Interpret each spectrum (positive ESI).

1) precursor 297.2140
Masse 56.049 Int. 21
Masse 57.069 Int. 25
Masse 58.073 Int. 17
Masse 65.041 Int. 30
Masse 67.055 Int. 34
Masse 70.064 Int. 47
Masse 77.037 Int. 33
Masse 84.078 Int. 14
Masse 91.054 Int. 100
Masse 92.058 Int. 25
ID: Low-mass fragments fit 70.064 C4H8N+, 67.055 C5H7+, 57.069 C4H9+, 56.049 C3H6N+. Commonly read as 70.064 (proline immonium), though other structures fit. Tentative formulas, best first: C16H29N2O3+ 0.10. RT 1.4 min.

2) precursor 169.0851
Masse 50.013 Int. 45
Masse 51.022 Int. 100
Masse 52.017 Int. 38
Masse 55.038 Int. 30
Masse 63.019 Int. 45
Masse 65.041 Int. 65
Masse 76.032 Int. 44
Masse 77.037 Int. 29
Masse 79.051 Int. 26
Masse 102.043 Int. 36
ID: Likely formula C9H12O3 ([M+H]+, ion C9H13O3+). Much of the strong signal is not assigned to this ion. RT 1.4 min.

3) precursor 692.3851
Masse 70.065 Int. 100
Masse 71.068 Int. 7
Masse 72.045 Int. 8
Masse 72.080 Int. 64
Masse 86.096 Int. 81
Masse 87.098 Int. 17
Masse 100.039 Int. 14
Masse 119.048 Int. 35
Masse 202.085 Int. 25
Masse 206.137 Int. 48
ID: Low-mass fragments fit 86.096 C5H12N+, 72.080 C4H10N+, 72.045 C3H6NO+, 70.065 C4H8N+. Commonly read as 86.096 (leucine or isoleucine immonium), 70.065 (proline immonium), though other structures fit. RT 1.5 min.

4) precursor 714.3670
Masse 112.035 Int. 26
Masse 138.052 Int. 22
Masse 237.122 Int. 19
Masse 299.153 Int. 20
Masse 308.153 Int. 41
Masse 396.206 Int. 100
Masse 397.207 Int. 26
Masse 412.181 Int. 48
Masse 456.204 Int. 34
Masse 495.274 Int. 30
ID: No confident match or formula. RT 1.6 min.

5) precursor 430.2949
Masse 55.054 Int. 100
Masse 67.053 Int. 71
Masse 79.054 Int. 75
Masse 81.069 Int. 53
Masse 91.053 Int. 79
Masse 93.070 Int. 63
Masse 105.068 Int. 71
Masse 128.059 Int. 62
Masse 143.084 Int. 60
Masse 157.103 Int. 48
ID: Best ion formula, uncertain: C26H40NO4+. RT 1.7 min.
Fragment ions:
  143.084: C11H11+
  93.070: C7H9+
  91.053: C7H7+
  81.069: C6H9+
  79.054: C6H7+
  67.053: C5H7+
  55.054: C4H7+

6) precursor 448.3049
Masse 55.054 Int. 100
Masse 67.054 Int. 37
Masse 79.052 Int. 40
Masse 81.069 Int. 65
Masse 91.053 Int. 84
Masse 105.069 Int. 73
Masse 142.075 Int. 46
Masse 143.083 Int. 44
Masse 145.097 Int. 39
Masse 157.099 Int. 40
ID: Likely formula C26H41NO5 ([M+H]+, ion C26H42NO5+). Likely class: Steroids and steroid derivatives. RT 1.7 min.
Fragment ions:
  157.099: C12H13+
  105.069: C8H9+
  91.053: C7H7+
  81.069: C6H9+
  67.054: C5H7+
  55.054: C4H7+

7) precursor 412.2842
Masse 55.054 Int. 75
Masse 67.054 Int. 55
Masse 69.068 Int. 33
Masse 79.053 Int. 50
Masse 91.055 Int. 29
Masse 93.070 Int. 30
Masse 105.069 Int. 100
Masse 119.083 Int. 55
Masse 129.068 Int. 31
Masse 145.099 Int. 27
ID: Best ion formula, uncertain: C26H38NO3+. Another ion of the same compound would help confirm this. RT 1.7 min.
Fragment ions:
  129.068: C10H9+
  105.069: C8H9+
  93.070: C7H9+
  91.055: C7H7+
  79.053: C6H7+
  69.068: C5H9+
  67.054: C5H7+
  55.054: C4H7+

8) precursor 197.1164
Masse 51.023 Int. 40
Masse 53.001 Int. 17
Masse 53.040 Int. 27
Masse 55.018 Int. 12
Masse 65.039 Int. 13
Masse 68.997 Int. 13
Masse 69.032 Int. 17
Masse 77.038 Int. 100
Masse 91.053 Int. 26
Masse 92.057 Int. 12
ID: Likely formula C11H16O3 ([M+H]+, ion C11H17O3+). RT 1.7 min.
Fragment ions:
  91.053: C7H7+ (C4H10O3 lost)
  77.038: C6H5+ (C5H12O3 lost)
  69.032: C4H5O+ (C7H12O2 lost)
  68.997: C3HO2+ (C8H16O lost)
  65.039: C5H5+ (C6H12O3 lost)
  55.018: C3H3O+ (C8H14O2 lost)
  53.040: C4H5+ (C7H12O3 lost)
  53.001: C3HO+ (C8H16O2 lost)
  51.023: C4H3+ (C7H14O3 lost)

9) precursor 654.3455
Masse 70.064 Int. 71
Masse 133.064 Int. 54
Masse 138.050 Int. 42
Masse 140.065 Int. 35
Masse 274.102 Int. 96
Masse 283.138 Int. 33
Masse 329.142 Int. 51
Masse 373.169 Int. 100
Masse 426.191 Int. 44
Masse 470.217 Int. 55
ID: Low-mass fragments fit 70.064 C4H8N+. Commonly read as 70.064 (proline immonium), though other structures fit. RT 1.7 min.

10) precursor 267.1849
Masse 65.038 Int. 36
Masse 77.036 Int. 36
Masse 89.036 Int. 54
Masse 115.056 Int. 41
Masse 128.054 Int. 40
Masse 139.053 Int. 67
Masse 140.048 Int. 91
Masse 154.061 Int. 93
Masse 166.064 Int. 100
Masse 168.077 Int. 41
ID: Reads as calcium adduct ion (CaC14H29NO+). RT 1.7 min.

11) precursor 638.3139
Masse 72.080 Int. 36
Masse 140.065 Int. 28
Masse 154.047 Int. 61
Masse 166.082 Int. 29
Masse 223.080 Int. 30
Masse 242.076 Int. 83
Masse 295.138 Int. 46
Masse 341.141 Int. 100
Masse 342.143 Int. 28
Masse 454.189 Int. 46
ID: Low-mass fragments fit 72.080 C4H10N+. RT 1.8 min.

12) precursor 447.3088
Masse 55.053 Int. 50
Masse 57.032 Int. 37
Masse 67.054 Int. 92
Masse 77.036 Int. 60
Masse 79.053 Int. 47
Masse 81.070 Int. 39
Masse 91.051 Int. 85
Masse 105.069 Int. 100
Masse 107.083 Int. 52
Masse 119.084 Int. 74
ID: Likely formula C27H42O5 ([M+H]+, ion C27H43O5+). Much of the strong signal is not assigned to this ion. RT 1.8 min.

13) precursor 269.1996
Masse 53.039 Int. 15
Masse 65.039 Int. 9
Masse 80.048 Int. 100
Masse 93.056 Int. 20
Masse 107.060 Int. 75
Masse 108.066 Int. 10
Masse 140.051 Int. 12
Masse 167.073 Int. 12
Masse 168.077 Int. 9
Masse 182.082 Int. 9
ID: [M+H]+ of C18H24N2, probably 6PPD, CC(C)CC(C)Nc1ccc(Nc2ccccc2)cc1. Likely class: Organonitrogen compounds. RT 1.8 min.
Ranked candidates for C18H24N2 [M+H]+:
  6PPD, CC(C)CC(C)Nc1ccc(Nc2ccccc2)cc1: 0.88
  4-N-hexan-2-yl-1-N-phenylbenzene-1,4-diamine, CCCCC(C)Nc1ccc(Nc2ccccc2)cc1: 0.04
  none of these: 0.08
Fragment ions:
  107.060: C6H7N2+ (C12H18 lost)
  80.048: C5H6N+ (C13H19N lost)
  65.039: C5H5+
  53.039: C4H5+

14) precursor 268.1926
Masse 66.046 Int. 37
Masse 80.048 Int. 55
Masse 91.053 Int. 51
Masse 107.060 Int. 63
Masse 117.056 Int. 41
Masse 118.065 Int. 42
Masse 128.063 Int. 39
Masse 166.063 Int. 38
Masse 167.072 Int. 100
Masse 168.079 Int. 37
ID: Unassigned. RT 1.8 min.

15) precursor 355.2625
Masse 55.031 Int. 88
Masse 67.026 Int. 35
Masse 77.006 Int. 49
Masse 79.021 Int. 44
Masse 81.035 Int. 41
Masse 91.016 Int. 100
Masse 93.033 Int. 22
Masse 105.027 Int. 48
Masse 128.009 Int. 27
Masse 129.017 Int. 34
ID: Ion formula C24H35O2+; adduct and structure open. Another ion of the same compound would help confirm this. Much of the strong signal is not assigned to this ion. RT 1.9 min.

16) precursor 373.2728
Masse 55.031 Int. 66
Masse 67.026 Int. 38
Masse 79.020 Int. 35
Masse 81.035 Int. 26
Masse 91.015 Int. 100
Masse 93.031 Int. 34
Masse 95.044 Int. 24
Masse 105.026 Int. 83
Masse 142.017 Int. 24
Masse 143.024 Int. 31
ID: Ion formula C24H37O3+; adduct and structure open. A better scan would help confirm this. Much of the strong signal is not assigned to this ion. RT 1.9 min.

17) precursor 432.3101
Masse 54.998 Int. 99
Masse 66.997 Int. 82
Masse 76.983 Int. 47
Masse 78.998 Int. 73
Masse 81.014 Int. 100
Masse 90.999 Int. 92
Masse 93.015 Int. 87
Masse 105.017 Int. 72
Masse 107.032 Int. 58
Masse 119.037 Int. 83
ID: Ion formula C26H42NO4+; adduct and structure open. A better scan would help confirm this. Much of the strong signal is not assigned to this ion. RT 1.9 min.

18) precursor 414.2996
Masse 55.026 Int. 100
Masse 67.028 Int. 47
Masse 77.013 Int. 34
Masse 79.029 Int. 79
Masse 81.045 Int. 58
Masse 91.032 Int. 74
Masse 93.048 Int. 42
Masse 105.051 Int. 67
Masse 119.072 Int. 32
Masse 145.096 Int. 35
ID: Ion formula C26H40NO3+; adduct and structure open. A better scan would help confirm this. Much of the strong signal is not assigned to this ion. RT 1.9 min.

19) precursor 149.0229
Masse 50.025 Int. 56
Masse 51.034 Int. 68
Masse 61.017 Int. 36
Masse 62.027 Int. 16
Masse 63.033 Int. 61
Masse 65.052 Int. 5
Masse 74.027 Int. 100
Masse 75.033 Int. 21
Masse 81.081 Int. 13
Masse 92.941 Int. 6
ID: Best ion formula, uncertain: C8H5O3+. Much of the strong signal is not assigned to this ion. RT 2.0 min.

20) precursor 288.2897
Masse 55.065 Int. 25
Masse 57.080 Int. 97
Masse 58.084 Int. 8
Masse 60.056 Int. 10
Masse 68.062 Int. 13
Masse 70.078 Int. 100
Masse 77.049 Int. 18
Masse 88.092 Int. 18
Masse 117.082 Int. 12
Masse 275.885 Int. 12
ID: Best ion formula, uncertain: C17H38NO2+. A better scan would help confirm this. Much of the strong signal is not assigned to this ion. RT 2.0 min.

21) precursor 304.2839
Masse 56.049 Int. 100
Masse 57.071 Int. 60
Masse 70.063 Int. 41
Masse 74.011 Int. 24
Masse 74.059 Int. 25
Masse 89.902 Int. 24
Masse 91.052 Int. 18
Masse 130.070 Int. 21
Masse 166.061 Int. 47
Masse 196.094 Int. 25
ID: Best ion formula, uncertain: C17H38NO3+. RT 2.0 min.

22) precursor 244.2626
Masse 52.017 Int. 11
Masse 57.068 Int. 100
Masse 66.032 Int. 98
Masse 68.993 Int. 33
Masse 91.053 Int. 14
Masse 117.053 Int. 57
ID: Best ion formula, uncertain: C15H34NO+. Much of the strong signal is not assigned to this ion. RT 2.0 min.

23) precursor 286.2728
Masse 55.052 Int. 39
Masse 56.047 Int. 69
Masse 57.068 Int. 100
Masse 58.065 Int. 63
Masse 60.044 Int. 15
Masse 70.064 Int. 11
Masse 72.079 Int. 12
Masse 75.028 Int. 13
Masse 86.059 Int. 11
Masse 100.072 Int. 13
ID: Ion formula C17H36NO2+; adduct and structure open. A better scan would help confirm this. Much of the strong signal is not assigned to this ion. RT 2.1 min.

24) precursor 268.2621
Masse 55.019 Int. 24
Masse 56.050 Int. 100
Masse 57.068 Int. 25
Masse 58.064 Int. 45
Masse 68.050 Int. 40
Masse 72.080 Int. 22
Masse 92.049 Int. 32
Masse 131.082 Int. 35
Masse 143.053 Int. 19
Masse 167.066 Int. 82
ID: Best ion formula, uncertain: C17H34NO+. RT 2.1 min.
Fragment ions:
  72.080: C4H10N+ (C13H24O lost)
  68.050: C4H6N+
  58.064: C3H8N+
  56.050: C3H6N+
  55.019: C3H3O+

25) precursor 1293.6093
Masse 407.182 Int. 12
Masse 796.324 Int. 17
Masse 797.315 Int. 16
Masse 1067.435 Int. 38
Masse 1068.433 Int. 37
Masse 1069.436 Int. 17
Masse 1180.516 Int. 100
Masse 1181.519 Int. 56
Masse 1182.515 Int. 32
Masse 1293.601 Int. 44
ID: Tentatively Actinomycin X0(beta), Cc1c2oc3c(C)ccc(C(=O)NC4C(=O)NC(C(C)C)C(=O)N5CCCC5C(=O)N(C)CC(=O)N(C)C(C(C)C)C(=O)OC4C)c3nc-2c(C(=O)NC2C(=O)NC(C(C)C)C(=O)N3CC(O)CC3C(=O)N(C)CC(=O)N(C)C(C(C)C)C(=O)OC2C)c(N)c1=O or a related isomer (C62H86N12O17, [M+Na]+). RT 2.2 min.
Ranked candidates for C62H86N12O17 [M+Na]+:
  Actinomycin X0(beta), Cc1c2oc3c(C)ccc(C(=O)NC4C(=O)NC(C(C)C)C(=O)N5CCCC5C(=O)N(C)CC(=O)N(C)C(C(C)C)C(=O)OC4C)c3nc-2c(C(=O)NC2C(=O)NC(C(C)C)C(=O)N3CC(O)CC3C(=O)N(C)CC(=O)N(C)C(C(C)C)C(=O)OC2C)c(N)c1=O: 0.21
  Cc1c2oc3c(C)ccc(C(=O)NC4C(=O)NC(C(C)C)C(=O)N5CC(O)CC5C(=O)N(C)CC(=O)N(C)C(C(C)C)C(=O)OC4C)c3nc-2c(C(=O)NC2C(=O)NC(C(C)C)C(=O)N3CCCC3C(=O)N(C)CC(=O)N(C)C(C(C)C)C(=O)OC2C)c(N)c1=O: 0.07
  none of these: 0.72

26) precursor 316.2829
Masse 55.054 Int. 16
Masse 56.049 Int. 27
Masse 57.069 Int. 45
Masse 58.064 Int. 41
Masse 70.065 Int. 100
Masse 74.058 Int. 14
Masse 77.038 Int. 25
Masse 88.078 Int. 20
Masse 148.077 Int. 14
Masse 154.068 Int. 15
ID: Ion formula C18H38NO3+; adduct and structure open. RT 2.2 min.
Ranked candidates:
  FA 18:1+1O, CCCCCCCCC1OC1CCCCCCCC(=O)O as [M+NH4]+: 0.30
  2-[2-hydroxyethyl(tetradecyl)amino]acetic acid, CCCCCCCCCCCCCCN(CCO)CC(=O)O as [M+H]+: 0.05
  none of these: 0.65
Fragment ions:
  77.038: C6H5+
  70.065: C4H8N+
  58.064: C3H8N+
  57.069: C4H9+
  56.049: C3H6N+
  55.054: C4H7+

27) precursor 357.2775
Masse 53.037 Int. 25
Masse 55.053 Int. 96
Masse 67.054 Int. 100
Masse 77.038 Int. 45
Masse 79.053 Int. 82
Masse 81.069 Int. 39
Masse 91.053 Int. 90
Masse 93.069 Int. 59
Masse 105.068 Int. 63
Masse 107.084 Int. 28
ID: Best ion formula, uncertain: C24H37O2+. RT 2.2 min.
Fragment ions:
  107.084: C8H11+
  105.068: C8H9+
  93.069: C7H9+
  91.053: C7H7+
  81.069: C6H9+
  79.053: C6H7+
  77.038: C6H5+
  67.054: C5H7+
  55.053: C4H7+

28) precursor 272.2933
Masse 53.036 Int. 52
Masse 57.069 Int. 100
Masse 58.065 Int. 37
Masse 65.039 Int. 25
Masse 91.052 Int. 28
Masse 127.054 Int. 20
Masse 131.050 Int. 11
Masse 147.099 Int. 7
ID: Best ion formula, uncertain: C17H38NO+. A better scan would help confirm this. RT 2.3 min.
Fragment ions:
  58.065: C3H8N+
  57.069: C4H9+

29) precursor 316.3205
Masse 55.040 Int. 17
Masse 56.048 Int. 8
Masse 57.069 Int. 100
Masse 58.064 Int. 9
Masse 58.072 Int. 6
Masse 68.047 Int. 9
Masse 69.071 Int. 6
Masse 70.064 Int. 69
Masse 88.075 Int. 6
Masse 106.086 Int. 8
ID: Tentatively 2-[2-hydroxyethyl(pentadecyl)amino]ethanol, CCCCCCCCCCCCCCCN(CCO)CCO or a related isomer (C19H41NO2, [M+H]+). Likely class: Organonitrogen compounds. RT 2.3 min.
Ranked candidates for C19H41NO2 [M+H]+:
  2-[2-hydroxyethyl(pentadecyl)amino]ethanol, CCCCCCCCCCCCCCCN(CCO)CCO: 0.55
  none of these: 0.45
Fragment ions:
  106.086: C4H12NO2+
  88.075: C4H10NO+
  70.064: C4H8N+
  69.071: C5H9+
  58.064: C3H8N+
  57.069: C4H9+
  56.048: C3H6N+

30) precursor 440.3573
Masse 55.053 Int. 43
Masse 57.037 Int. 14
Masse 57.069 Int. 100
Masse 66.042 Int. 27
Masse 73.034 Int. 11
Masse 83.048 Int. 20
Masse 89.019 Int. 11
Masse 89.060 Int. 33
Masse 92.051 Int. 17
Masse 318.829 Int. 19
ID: [M+NH4]+ of C22H46O7; probably CCCCCCCCCCOCCOCCOCCOCCOCCOCCO or a near isomer. RT 2.3 min.
Ranked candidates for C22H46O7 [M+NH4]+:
  CCCCCCCCCCOCCOCCOCCOCCOCCOCCO: 0.70
  none of these: 0.30
Fragment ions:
  89.060: C4H9O2+
  83.048: C5H7O+
  57.069: C4H9+
  55.053: C4H7+

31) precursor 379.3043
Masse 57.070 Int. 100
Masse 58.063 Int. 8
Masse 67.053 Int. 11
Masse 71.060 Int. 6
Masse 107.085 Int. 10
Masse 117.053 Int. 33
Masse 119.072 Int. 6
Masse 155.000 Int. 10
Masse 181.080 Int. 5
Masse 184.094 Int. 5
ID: Best ion formula, uncertain: C20H43O6+. Another ion of the same compound would help confirm this. RT 2.3 min.
Fragment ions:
  117.053: C5H9O3+
  107.085: C8H11+
  67.053: C5H7+
  57.070: C4H9+

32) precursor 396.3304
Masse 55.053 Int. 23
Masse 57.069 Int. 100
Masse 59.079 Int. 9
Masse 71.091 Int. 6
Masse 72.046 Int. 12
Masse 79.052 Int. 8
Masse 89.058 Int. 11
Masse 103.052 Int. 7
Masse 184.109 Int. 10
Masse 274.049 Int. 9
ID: Likely formula C20H42O6 ([M+NH4]+, ion C20H46NO6+). Likely class: Organooxygen compounds. A better scan would help confirm this. RT 2.4 min.
Ranked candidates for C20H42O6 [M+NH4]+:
  2-[2-[2-[2-(2-decoxyethoxy)ethoxy]ethoxy]ethoxy]ethanol, CCCCCCCCCCOCCOCCOCCOCCOCCO: 0.27
  CCCCCCC(C)CCOCCOCCOCCOCCOCCO: 0.04
  none of these: 0.69
Fragment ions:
  89.058: C4H9O2+
  57.069: C4H9+
  55.053: C4H7+

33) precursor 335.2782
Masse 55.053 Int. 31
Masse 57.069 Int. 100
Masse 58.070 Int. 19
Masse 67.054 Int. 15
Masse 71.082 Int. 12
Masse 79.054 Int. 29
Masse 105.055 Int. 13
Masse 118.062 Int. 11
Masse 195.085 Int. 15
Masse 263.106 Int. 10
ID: Likely formula C18H38O5 ([M+H]+, ion C18H39O5+). Likely class: Organooxygen compounds. A better scan would help confirm this. RT 2.4 min.
Ranked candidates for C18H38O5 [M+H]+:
  2-[2-[2-(2-decoxyethoxy)ethoxy]ethoxy]ethanol, CCCCCCCCCCOCCOCCOCCOCCO: 0.42
  2-[2-[2-[2-(3-methylnonoxy)ethoxy]ethoxy]ethoxy]ethanol, CCCCCCC(C)CCOCCOCCOCCOCCO: 0.05
  none of these: 0.53
Fragment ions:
  105.055: C4H9O3+
  79.054: C6H7+
  67.054: C5H7+
  57.069: C4H9+
  55.053: C4H7+

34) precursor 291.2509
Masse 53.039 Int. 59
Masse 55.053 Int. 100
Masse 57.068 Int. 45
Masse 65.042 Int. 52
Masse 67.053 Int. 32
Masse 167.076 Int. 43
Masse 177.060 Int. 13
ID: Best ion formula, uncertain: C16H35O4+. A better scan would help confirm this. RT 2.4 min.
Fragment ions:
  67.053: C5H7+
  57.068: C4H9+
  55.053: C4H7+
  53.039: C4H5+

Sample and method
Species: Antarctic bacteria
MS platform: Agilent QTOF
Medium: CGA
Data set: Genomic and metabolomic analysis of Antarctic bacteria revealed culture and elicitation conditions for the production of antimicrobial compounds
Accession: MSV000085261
